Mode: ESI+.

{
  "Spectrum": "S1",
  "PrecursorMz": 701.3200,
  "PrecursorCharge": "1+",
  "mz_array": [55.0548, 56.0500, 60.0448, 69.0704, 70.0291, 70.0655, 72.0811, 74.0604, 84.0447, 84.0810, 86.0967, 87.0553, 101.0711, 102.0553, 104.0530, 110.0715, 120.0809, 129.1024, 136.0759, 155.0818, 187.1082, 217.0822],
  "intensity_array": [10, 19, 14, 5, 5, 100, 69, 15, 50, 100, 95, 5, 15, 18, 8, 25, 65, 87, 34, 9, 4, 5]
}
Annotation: By mass alone: 155.0818 C7H11N2O2+, 136.0759 C8H10NO+, 129.1024 C6H13N2O+, 120.0809 C8H10N+, 102.0553 C4H8NO2+, 101.0711 C4H9N2O+, 87.0553 C3H7N2O+, 86.0967 C5H12N+, 84.0810 C5H10N+, 84.0447 C4H6NO+, 74.0604 C3H8NO+, 72.0811 C4H10N+, 70.0655 C4H8N+, 60.0448 C2H6NO+, 56.0500 C3H6N+, 55.0548 C4H7+. Often a marker: 136.0759 (tyrosine immonium), 120.0809 (phenylalanine immonium), 86.0967 (leucine or isoleucine immonium); isomers are possible. Candidate ion formulas, none certain: C39H49N4O4S2+ 0.31; C26H49N6O16+ 0.09. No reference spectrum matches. Eluted at 3.7 min.

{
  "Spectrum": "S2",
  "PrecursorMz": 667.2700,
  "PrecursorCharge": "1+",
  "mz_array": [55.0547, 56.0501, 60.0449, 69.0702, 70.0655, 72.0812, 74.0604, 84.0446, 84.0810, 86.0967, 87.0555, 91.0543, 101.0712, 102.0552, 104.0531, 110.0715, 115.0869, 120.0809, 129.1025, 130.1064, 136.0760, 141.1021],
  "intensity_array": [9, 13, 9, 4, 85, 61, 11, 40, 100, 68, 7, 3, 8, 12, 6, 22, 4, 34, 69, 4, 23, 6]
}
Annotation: By mass alone: 136.0760 C8H10NO+, 129.1025 C6H13N2O+, 120.0809 C8H10N+, 110.0715 C5H8N3+, 102.0552 C4H8NO2+, 101.0712 C4H9N2O+, 87.0555 C3H7N2O+, 86.0967 C5H12N+, 84.0810 C5H10N+, 84.0446 C4H6NO+, 74.0604 C3H8NO+, 72.0812 C4H10N+, 70.0655 C4H8N+, 60.0449 C2H6NO+, 56.0501 C3H6N+, 55.0547 C4H7+. Often a marker: 136.0760 (tyrosine immonium), 120.0809 (phenylalanine immonium), 110.0715 (histidine immonium); isomers are possible. Candidate ion formulas, none certain: C26H43N4O16+ 0.10. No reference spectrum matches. Eluted at 3.8 min.

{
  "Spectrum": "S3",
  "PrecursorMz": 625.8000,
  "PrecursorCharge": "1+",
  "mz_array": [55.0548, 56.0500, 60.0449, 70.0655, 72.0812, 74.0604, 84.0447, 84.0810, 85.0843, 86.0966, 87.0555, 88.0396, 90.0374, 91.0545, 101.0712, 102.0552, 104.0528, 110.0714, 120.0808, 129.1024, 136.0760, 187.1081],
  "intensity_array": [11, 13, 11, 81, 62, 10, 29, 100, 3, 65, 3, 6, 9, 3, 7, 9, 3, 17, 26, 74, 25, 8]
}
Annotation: By mass alone: 136.0760 C8H10NO+, 129.1024 C6H13N2O+, 120.0808 C8H10N+, 110.0714 C5H8N3+, 102.0552 C4H8NO2+, 101.0712 C4H9N2O+, 88.0396 C3H6NO2+, 86.0966 C5H12N+, 84.0810 C5H10N+, 84.0447 C4H6NO+, 74.0604 C3H8NO+, 72.0812 C4H10N+, 70.0655 C4H8N+, 60.0449 C2H6NO+, 56.0500 C3H6N+, 55.0548 C4H7+. Often a marker: 136.0760 (tyrosine immonium), 120.0808 (phenylalanine immonium), 110.0714 (histidine immonium); isomers are possible. No confident formula. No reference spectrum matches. Eluted at 3.8 min.

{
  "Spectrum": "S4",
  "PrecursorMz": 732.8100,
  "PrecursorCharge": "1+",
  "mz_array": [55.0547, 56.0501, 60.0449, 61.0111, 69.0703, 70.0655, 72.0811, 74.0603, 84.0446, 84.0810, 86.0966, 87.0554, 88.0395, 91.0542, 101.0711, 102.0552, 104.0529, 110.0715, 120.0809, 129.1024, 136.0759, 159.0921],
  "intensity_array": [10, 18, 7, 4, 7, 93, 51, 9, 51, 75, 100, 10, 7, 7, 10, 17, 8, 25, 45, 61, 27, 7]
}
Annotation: By mass alone: 159.0921 C10H11N2+, 136.0759 C8H10NO+, 129.1024 C6H13N2O+, 120.0809 C8H10N+, 110.0715 C5H8N3+, 102.0552 C4H8NO2+, 101.0711 C4H9N2O+, 91.0542 C7H7+, 88.0395 C3H6NO2+, 87.0554 C3H7N2O+, 86.0966 C5H12N+, 84.0810 C5H10N+, 84.0446 C4H6NO+, 74.0603 C3H8NO+, 72.0811 C4H10N+, 70.0655 C4H8N+, 69.0703 C5H9+, 60.0449 C2H6NO+, 56.0501 C3H6N+, 55.0547 C4H7+. Often a marker: 136.0759 (tyrosine immonium), 120.0809 (phenylalanine immonium), 110.0715 (histidine immonium); isomers are possible. No confident formula. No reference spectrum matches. Eluted at 4.1 min.

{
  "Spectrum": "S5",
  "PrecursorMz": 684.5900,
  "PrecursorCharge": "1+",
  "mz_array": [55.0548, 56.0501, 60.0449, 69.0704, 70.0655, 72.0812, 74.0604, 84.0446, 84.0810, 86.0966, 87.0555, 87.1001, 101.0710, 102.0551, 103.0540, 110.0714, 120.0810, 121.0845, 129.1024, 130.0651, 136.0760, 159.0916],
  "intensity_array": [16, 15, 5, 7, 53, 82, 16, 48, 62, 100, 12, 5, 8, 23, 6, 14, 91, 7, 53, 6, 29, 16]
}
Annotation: By mass alone: 159.0916 C10H11N2+, 136.0760 C8H10NO+, 130.0651 C9H8N+, 129.1024 C6H13N2O+, 120.0810 C8H10N+, 110.0714 C5H8N3+, 103.0540 C8H7+, 102.0551 C4H8NO2+, 101.0710 C4H9N2O+, 87.0555 C3H7N2O+, 86.0966 C5H12N+, 84.0810 C5H10N+, 84.0446 C4H6NO+, 74.0604 C3H8NO+, 72.0812 C4H10N+, 70.0655 C4H8N+, 69.0704 C5H9+, 60.0449 C2H6NO+, 56.0501 C3H6N+, 55.0548 C4H7+. Often a marker: 159.0916 (tryptophan immonium), 136.0760 (tyrosine immonium), 120.0810 (phenylalanine immonium); isomers are possible. No confident formula. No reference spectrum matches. Eluted at 4.1 min.

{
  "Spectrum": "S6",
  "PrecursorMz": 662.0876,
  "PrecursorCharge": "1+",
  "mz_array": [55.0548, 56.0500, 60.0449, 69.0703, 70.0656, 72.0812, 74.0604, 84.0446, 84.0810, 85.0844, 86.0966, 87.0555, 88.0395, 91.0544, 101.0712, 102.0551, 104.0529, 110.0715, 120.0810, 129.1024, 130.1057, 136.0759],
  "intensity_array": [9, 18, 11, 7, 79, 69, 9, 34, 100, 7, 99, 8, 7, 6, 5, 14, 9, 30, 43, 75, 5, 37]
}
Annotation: By mass alone: 136.0759 C8H10NO+, 120.0810 C8H10N+, 110.0715 C5H8N3+, 102.0551 C4H8NO2+, 101.0712 C4H9N2O+, 91.0544 C7H7+, 88.0395 C3H6NO2+, 87.0555 C3H7N2O+, 86.0966 C5H12N+, 84.0810 C5H10N+, 84.0446 C4H6NO+, 74.0604 C3H8NO+, 72.0812 C4H10N+, 70.0656 C4H8N+, 69.0703 C5H9+, 60.0449 C2H6NO+, 56.0500 C3H6N+, 55.0548 C4H7+. Often a marker: 136.0759 (tyrosine immonium), 120.0810 (phenylalanine immonium), 110.0715 (histidine immonium); isomers are possible. No confident formula. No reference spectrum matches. Eluted at 4.2 min.

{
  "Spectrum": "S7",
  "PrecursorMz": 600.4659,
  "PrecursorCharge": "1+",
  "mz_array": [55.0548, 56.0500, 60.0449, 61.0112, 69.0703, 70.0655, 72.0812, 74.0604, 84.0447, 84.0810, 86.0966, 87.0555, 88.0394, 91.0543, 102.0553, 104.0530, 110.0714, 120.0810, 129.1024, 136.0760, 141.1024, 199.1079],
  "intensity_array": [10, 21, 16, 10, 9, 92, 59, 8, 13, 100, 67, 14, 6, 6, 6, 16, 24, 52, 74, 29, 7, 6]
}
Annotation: By mass alone: 136.0760 C8H10NO+, 129.1024 C6H13N2O+, 120.0810 C8H10N+, 110.0714 C5H8N3+, 102.0553 C4H8NO2+, 91.0543 C7H7+, 88.0394 C3H6NO2+, 87.0555 C3H7N2O+, 86.0966 C5H12N+, 84.0810 C5H10N+, 84.0447 C4H6NO+, 74.0604 C3H8NO+, 72.0812 C4H10N+, 70.0655 C4H8N+, 69.0703 C5H9+, 60.0449 C2H6NO+, 56.0500 C3H6N+, 55.0548 C4H7+. Often a marker: 136.0760 (tyrosine immonium), 120.0810 (phenylalanine immonium), 110.0714 (histidine immonium); isomers are possible. No confident formula. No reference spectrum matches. Eluted at 4.2 min.

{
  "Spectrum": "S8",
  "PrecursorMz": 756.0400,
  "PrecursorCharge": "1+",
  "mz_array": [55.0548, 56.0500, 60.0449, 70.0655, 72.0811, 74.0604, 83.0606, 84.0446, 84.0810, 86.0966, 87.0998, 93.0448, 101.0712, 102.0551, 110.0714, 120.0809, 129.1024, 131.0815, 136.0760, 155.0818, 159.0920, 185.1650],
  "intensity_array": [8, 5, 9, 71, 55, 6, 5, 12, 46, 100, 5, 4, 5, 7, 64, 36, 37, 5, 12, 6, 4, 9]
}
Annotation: By mass alone: 155.0818 C7H11N2O2+, 136.0760 C8H10NO+, 120.0809 C8H10N+, 110.0714 C5H8N3+, 102.0551 C4H8NO2+, 86.0966 C5H12N+, 84.0810 C5H10N+, 84.0446 C4H6NO+, 83.0606 C4H7N2+, 74.0604 C3H8NO+, 72.0811 C4H10N+, 70.0655 C4H8N+, 60.0449 C2H6NO+, 56.0500 C3H6N+, 55.0548 C4H7+. Often a marker: 120.0809 (phenylalanine immonium), 110.0714 (histidine immonium), 86.0966 (leucine or isoleucine immonium); isomers are possible. No confident formula. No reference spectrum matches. Eluted at 4.3 min.

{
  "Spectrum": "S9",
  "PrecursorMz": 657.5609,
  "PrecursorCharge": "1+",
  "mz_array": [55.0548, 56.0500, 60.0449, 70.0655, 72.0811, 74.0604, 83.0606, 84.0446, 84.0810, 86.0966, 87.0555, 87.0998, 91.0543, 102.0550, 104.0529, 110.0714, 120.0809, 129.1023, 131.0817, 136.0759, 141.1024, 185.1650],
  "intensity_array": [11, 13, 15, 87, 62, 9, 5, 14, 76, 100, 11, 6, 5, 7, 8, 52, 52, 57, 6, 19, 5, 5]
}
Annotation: By mass alone: 141.1024 C7H13N2O+, 136.0759 C8H10NO+, 131.0817 C5H11N2O2+, 120.0809 C8H10N+, 110.0714 C5H8N3+, 102.0550 C4H8NO2+, 87.0555 C3H7N2O+, 86.0966 C5H12N+, 84.0810 C5H10N+, 84.0446 C4H6NO+, 74.0604 C3H8NO+, 72.0811 C4H10N+, 70.0655 C4H8N+, 60.0449 C2H6NO+, 56.0500 C3H6N+, 55.0548 C4H7+. Often a marker: 136.0759 (tyrosine immonium), 120.0809 (phenylalanine immonium), 110.0714 (histidine immonium); isomers are possible. No confident formula. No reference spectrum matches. Eluted at 4.3 min.

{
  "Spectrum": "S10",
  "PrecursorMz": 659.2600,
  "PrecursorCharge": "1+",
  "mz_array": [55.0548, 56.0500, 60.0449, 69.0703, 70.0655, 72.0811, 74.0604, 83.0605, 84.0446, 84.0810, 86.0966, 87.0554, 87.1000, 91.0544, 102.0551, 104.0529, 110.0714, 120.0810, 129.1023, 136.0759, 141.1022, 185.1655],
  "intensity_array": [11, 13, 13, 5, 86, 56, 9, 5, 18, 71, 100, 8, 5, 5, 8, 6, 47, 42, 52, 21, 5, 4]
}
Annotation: By mass alone: 136.0759 C8H10NO+, 120.0810 C8H10N+, 110.0714 C5H8N3+, 102.0551 C4H8NO2+, 87.0554 C3H7N2O+, 86.0966 C5H12N+, 84.0810 C5H10N+, 84.0446 C4H6NO+, 74.0604 C3H8NO+, 72.0811 C4H10N+, 70.0655 C4H8N+, 69.0703 C5H9+, 60.0449 C2H6NO+, 56.0500 C3H6N+, 55.0548 C4H7+. Often a marker: 136.0759 (tyrosine immonium), 120.0810 (phenylalanine immonium), 110.0714 (histidine immonium); isomers are possible. No confident formula. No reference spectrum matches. Eluted at 4.3 min.

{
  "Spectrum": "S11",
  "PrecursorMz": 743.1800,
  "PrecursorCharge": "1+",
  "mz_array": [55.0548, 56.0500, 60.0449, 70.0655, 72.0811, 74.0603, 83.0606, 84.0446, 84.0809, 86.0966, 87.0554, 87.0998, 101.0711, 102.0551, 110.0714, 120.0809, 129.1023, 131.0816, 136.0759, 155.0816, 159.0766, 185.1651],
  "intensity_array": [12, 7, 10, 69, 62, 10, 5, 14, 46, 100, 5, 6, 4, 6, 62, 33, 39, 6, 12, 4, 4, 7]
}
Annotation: By mass alone: 136.0759 C8H10NO+, 131.0816 C5H11N2O2+, 120.0809 C8H10N+, 110.0714 C5H8N3+, 102.0551 C4H8NO2+, 86.0966 C5H12N+, 84.0809 C5H10N+, 84.0446 C4H6NO+, 83.0606 C4H7N2+, 74.0603 C3H8NO+, 72.0811 C4H10N+, 70.0655 C4H8N+, 60.0449 C2H6NO+, 56.0500 C3H6N+, 55.0548 C4H7+. Often a marker: 120.0809 (phenylalanine immonium), 110.0714 (histidine immonium), 86.0966 (leucine or isoleucine immonium); isomers are possible. No confident formula. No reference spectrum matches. Eluted at 4.4 min.

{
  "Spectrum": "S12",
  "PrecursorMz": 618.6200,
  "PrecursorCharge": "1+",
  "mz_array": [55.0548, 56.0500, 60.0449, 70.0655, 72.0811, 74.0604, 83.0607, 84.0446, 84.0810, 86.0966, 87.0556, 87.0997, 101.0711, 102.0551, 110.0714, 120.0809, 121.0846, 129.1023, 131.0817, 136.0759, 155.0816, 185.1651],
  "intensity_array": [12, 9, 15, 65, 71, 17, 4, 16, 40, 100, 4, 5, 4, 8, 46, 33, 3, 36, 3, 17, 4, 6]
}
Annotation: Candidate ion formulas, none certain: C41H80NO2+ 0.70. If C41H80NO2+: fragment formulas: 136.0759 C8H10NO+, 120.0809 C8H10N+, 102.0551 C4H8NO2+, 86.0966 C5H12N+, 84.0810 C5H10N+, 84.0446 C4H6NO+, 74.0604 C3H8NO+, 72.0811 C4H10N+, 70.0655 C4H8N+, 60.0449 C2H6NO+, 56.0500 C3H6N+, 55.0548 C4H7+. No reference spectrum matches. Eluted at 4.4 min.

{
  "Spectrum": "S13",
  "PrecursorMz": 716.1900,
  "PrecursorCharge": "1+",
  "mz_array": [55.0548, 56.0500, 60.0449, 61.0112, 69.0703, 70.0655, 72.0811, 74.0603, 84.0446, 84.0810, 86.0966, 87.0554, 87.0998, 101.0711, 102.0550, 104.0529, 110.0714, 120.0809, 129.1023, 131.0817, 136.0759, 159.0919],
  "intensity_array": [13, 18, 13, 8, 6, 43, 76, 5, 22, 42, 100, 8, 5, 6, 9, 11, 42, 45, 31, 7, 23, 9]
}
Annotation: Candidate ion formulas, none certain: C18H42N3O24S+ 0.76. If C18H42N3O24S+: fragments: 159.0919 C10H11N2+, 136.0759 C8H10NO+, 131.0817 C5H11N2O2+, 129.1023 C6H13N2O+, 120.0809 C8H10N+, 110.0714 C5H8N3+, 104.0529 C4H10NS+, 102.0550 C4H8NO2+, 101.0711 C4H9N2O+, 87.0554 C3H7N2O+, 86.0966 C5H12N+, 84.0810 C5H10N+, 84.0446 C4H6NO+, 74.0603 C3H8NO+, 72.0811 C4H10N+, 70.0655 C4H8N+, 69.0703 C5H9+, 61.0112 C2H5S+, 60.0449 C2H6NO+, 56.0500 C3H6N+, 55.0548 C4H7+. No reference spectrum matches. Eluted at 4.6 min.

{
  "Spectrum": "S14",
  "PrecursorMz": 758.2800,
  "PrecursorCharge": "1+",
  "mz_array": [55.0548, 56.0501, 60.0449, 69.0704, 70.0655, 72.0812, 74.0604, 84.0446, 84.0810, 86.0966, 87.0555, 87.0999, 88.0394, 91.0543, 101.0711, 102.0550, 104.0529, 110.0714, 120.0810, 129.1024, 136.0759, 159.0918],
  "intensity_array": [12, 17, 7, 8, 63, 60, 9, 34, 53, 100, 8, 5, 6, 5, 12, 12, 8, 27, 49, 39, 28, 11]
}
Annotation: By mass alone: 159.0918 C10H11N2+, 136.0759 C8H10NO+, 129.1024 C6H13N2O+, 120.0810 C8H10N+, 110.0714 C5H8N3+, 102.0550 C4H8NO2+, 101.0711 C4H9N2O+, 91.0543 C7H7+, 88.0394 C3H6NO2+, 87.0555 C3H7N2O+, 86.0966 C5H12N+, 84.0810 C5H10N+, 84.0446 C4H6NO+, 74.0604 C3H8NO+, 72.0812 C4H10N+, 70.0655 C4H8N+, 69.0704 C5H9+, 60.0449 C2H6NO+, 56.0501 C3H6N+, 55.0548 C4H7+. Often a marker: 136.0759 (tyrosine immonium), 120.0810 (phenylalanine immonium), 110.0714 (histidine immonium); isomers are possible. Candidate ion formulas, none certain: C24H48N5O22+ 0.10. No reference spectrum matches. Eluted at 4.6 min.

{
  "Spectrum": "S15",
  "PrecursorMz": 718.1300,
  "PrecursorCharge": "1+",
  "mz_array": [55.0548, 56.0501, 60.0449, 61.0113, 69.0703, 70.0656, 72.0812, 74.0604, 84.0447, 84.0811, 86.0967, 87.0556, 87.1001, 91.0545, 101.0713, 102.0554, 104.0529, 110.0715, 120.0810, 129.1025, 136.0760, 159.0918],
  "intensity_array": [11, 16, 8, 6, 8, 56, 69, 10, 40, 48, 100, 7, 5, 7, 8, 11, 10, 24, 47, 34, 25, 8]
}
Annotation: By mass alone: 159.0918 C10H11N2+, 136.0760 C8H10NO+, 129.1025 C6H13N2O+, 120.0810 C8H10N+, 102.0554 C4H8NO2+, 101.0713 C4H9N2O+, 91.0545 C7H7+, 87.0556 C3H7N2O+, 86.0967 C5H12N+, 84.0811 C5H10N+, 84.0447 C4H6NO+, 74.0604 C3H8NO+, 72.0812 C4H10N+, 70.0656 C4H8N+, 69.0703 C5H9+, 60.0449 C2H6NO+, 56.0501 C3H6N+, 55.0548 C4H7+. Often a marker: 136.0760 (tyrosine immonium), 120.0810 (phenylalanine immonium), 86.0967 (leucine or isoleucine immonium); isomers are possible. No confident formula. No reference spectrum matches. Eluted at 4.8 min.

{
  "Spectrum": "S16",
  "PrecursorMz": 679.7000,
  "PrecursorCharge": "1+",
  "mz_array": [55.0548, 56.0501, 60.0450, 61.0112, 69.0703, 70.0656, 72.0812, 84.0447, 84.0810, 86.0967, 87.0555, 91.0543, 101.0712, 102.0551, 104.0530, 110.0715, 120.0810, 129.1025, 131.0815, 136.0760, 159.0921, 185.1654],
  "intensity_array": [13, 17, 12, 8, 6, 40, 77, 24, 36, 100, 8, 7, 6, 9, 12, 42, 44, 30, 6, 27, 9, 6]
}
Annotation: By mass alone: 159.0921 C10H11N2+, 136.0760 C8H10NO+, 131.0815 C5H11N2O2+, 129.1025 C6H13N2O+, 120.0810 C8H10N+, 110.0715 C5H8N3+, 102.0551 C4H8NO2+, 101.0712 C4H9N2O+, 91.0543 C7H7+, 87.0555 C3H7N2O+, 86.0967 C5H12N+, 84.0810 C5H10N+, 84.0447 C4H6NO+, 72.0812 C4H10N+, 70.0656 C4H8N+, 69.0703 C5H9+, 60.0450 C2H6NO+, 56.0501 C3H6N+, 55.0548 C4H7+. Often a marker: 136.0760 (tyrosine immonium), 120.0810 (phenylalanine immonium), 110.0715 (histidine immonium); isomers are possible. No confident formula. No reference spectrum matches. Eluted at 4.8 min.

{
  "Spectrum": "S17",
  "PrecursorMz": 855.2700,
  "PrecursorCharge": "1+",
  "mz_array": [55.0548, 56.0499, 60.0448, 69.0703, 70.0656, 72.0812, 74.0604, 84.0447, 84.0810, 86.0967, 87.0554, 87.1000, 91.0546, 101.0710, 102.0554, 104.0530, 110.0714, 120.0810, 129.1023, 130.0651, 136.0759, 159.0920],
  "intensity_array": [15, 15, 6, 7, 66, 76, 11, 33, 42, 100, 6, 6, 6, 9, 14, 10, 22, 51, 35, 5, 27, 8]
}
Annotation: By mass alone: 159.0920 C10H11N2+, 136.0759 C8H10NO+, 130.0651 C9H8N+, 120.0810 C8H10N+, 110.0714 C5H8N3+, 102.0554 C4H8NO2+, 101.0710 C4H9N2O+, 91.0546 C7H7+, 87.0554 C3H7N2O+, 86.0967 C5H12N+, 84.0810 C5H10N+, 84.0447 C4H6NO+, 74.0604 C3H8NO+, 72.0812 C4H10N+, 70.0656 C4H8N+, 69.0703 C5H9+, 60.0448 C2H6NO+, 56.0499 C3H6N+, 55.0548 C4H7+. Often a marker: 136.0759 (tyrosine immonium), 120.0810 (phenylalanine immonium), 110.0714 (histidine immonium); isomers are possible. No confident formula. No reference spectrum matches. Eluted at 5.5 min.

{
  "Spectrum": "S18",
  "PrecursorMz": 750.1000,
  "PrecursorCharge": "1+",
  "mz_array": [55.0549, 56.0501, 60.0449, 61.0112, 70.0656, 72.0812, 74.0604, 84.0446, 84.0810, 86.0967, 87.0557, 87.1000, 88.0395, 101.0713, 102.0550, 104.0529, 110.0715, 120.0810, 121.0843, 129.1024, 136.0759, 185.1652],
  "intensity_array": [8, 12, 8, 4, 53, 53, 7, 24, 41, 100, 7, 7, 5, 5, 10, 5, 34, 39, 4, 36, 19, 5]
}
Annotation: By mass alone: 136.0759 C8H10NO+, 129.1024 C6H13N2O+, 120.0810 C8H10N+, 110.0715 C5H8N3+, 102.0550 C4H8NO2+, 88.0395 C3H6NO2+, 87.0557 C3H7N2O+, 86.0967 C5H12N+, 84.0810 C5H10N+, 84.0446 C4H6NO+, 74.0604 C3H8NO+, 72.0812 C4H10N+, 70.0656 C4H8N+, 60.0449 C2H6NO+, 56.0501 C3H6N+, 55.0549 C4H7+. Often a marker: 136.0759 (tyrosine immonium), 120.0810 (phenylalanine immonium), 110.0715 (histidine immonium); isomers are possible. No confident formula. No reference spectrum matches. Eluted at 5.5 min.

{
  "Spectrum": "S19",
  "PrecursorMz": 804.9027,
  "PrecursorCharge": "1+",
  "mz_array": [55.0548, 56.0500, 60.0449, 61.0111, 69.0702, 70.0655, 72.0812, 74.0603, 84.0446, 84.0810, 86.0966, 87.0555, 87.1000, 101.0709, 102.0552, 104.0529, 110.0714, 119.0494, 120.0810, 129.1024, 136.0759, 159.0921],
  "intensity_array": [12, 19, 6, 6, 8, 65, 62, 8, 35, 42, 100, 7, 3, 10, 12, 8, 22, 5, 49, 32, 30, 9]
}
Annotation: By mass alone: 159.0921 C10H11N2+, 136.0759 C8H10NO+, 120.0810 C8H10N+, 110.0714 C5H8N3+, 102.0552 C4H8NO2+, 101.0709 C4H9N2O+, 87.0555 C3H7N2O+, 86.0966 C5H12N+, 84.0810 C5H10N+, 84.0446 C4H6NO+, 74.0603 C3H8NO+, 72.0812 C4H10N+, 70.0655 C4H8N+, 69.0702 C5H9+, 60.0449 C2H6NO+, 56.0500 C3H6N+, 55.0548 C4H7+. Often a marker: 136.0759 (tyrosine immonium), 120.0810 (phenylalanine immonium), 110.0714 (histidine immonium); isomers are possible. No confident formula. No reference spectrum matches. Eluted at 5.5 min.

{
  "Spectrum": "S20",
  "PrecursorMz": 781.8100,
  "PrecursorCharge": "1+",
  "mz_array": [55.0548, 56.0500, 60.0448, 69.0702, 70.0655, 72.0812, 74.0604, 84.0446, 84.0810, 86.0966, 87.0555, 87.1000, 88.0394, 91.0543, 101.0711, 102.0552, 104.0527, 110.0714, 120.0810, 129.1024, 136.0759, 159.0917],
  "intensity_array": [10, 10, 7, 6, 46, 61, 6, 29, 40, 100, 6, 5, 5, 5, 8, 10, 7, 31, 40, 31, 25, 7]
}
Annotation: By mass alone: 159.0917 C10H11N2+, 136.0759 C8H10NO+, 129.1024 C6H13N2O+, 120.0810 C8H10N+, 110.0714 C5H8N3+, 102.0552 C4H8NO2+, 101.0711 C4H9N2O+, 87.0555 C3H7N2O+, 86.0966 C5H12N+, 84.0810 C5H10N+, 84.0446 C4H6NO+, 74.0604 C3H8NO+, 72.0812 C4H10N+, 70.0655 C4H8N+, 69.0702 C5H9+, 60.0448 C2H6NO+, 56.0500 C3H6N+, 55.0548 C4H7+. Often a marker: 136.0759 (tyrosine immonium), 120.0810 (phenylalanine immonium), 110.0714 (histidine immonium); isomers are possible. No confident formula. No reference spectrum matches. Eluted at 5.5 min.

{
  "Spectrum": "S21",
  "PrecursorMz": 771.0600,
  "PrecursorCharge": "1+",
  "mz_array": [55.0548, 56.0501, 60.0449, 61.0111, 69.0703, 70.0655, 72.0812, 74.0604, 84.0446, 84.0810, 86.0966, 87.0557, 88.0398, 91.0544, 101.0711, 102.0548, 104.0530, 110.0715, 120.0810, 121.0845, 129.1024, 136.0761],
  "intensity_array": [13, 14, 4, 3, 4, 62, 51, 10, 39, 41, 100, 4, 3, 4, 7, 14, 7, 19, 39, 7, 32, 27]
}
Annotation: By mass alone: 136.0761 C8H10NO+, 129.1024 C6H13N2O+, 120.0810 C8H10N+, 102.0548 C4H8NO2+, 101.0711 C4H9N2O+, 86.0966 C5H12N+, 84.0810 C5H10N+, 84.0446 C4H6NO+, 74.0604 C3H8NO+, 72.0812 C4H10N+, 70.0655 C4H8N+, 56.0501 C3H6N+, 55.0548 C4H7+. Often a marker: 136.0761 (tyrosine immonium), 120.0810 (phenylalanine immonium), 86.0966 (leucine or isoleucine immonium); isomers are possible. No confident formula. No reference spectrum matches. Eluted at 5.5 min.

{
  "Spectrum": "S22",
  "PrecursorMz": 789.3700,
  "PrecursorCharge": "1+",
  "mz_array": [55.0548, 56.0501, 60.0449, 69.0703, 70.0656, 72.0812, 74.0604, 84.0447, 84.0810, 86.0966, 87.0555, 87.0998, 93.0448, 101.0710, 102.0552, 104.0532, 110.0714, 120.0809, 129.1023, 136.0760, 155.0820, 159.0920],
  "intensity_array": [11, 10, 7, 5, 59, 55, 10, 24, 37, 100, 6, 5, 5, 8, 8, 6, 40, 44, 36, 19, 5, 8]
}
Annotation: By mass alone: 159.0920 C10H11N2+, 136.0760 C8H10NO+, 120.0809 C8H10N+, 110.0714 C5H8N3+, 102.0552 C4H8NO2+, 101.0710 C4H9N2O+, 87.0555 C3H7N2O+, 86.0966 C5H12N+, 84.0810 C5H10N+, 84.0447 C4H6NO+, 74.0604 C3H8NO+, 72.0812 C4H10N+, 70.0656 C4H8N+, 69.0703 C5H9+, 60.0449 C2H6NO+, 56.0501 C3H6N+, 55.0548 C4H7+. Often a marker: 136.0760 (tyrosine immonium), 120.0809 (phenylalanine immonium), 110.0714 (histidine immonium); isomers are possible. No confident formula. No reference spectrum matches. Eluted at 5.6 min.

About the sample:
Sample origin: Mus musculus
Instrument: Q Exactive
Extract: methanol-water (1:1)
Method: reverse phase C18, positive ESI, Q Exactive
Title: ABX 3D Mouse Plates 1-16
